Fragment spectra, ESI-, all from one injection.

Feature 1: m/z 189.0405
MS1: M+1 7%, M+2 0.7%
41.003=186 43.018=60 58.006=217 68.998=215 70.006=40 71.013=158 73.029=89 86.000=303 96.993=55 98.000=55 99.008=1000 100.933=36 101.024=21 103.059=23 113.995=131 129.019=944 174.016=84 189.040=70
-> The ion is C7H9O6-. A better scan would help confirm this. Eluted at 6.5 min. Energy setting: 35.
Fragment ions: 189.040 = C7H9O6- precursor | 129.019 = C5H5O4- (loss of C2H4O2) | 113.995 = C4H2O4-• | 99.008 = C4H3O3- (loss of C3H6O3) | 96.993 = C4HO3- (loss of C3H8O3) | 73.029 = C3H5O2- | 71.013 = C3H3O2- | 68.998 = C3HO2- | 43.018 = C2H3O- | 41.003 = C2HO-

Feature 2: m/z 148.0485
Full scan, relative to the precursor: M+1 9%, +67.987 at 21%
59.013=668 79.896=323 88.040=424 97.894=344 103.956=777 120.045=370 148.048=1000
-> Ion formula probably C9H7O2-. What was isolated is the M+1 isotope of that ion. Eluted at 6.5 min. Energy setting: 35.

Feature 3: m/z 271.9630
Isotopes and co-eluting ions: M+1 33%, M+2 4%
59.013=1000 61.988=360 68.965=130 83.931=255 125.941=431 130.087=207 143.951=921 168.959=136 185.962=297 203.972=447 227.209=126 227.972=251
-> Reads as inorganic or metal-containing ion. Eluted at 6.6 min. Energy setting: 35.

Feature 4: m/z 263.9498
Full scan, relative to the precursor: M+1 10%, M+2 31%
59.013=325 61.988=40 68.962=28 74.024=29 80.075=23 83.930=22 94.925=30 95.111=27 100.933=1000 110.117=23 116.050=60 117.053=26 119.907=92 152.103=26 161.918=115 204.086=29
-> Reads as inorganic or metal-containing ion. Eluted at 6.5 min. Energy setting: 35.

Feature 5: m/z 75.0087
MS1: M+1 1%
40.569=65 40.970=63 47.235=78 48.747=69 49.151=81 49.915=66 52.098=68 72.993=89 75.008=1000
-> Ion C2H3O3-, likely [M-H]- of C2H4O3; structure open. Eluted at 6.6 min. Energy setting: 35.

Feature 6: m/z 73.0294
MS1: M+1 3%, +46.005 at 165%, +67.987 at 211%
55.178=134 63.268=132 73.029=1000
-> Ion formula probably C3H5O2-. A better scan would help confirm this. Eluted at 6.5 min. Energy setting: 35.

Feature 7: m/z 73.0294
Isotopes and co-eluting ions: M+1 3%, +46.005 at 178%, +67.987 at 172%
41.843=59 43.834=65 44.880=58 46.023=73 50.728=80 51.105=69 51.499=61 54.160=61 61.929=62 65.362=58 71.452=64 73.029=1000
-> Ion formula probably C3H5O2-. A better scan would help confirm this. Eluted at 6.6 min. Energy setting: 35.

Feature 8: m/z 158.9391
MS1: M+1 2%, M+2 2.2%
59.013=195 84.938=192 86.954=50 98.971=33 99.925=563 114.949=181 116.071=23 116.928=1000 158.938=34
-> Reads as inorganic or metal-containing ion. Eluted at 6.5 min. Energy setting: 35.

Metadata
Organism or sample type: Homo sapiens
Mass spectrometer: Thermo Orbitrap Fusion Lumos Tribrid
Run details: material: bone marrow serum; time: day 28 after CAR T infusion; method: HILIC negative; clinical group: leukemia, short-term responder to CD19 CAR T therapy; treatment: CD19 CAR T cell therapy; sample source: Bone marrow serum
Study: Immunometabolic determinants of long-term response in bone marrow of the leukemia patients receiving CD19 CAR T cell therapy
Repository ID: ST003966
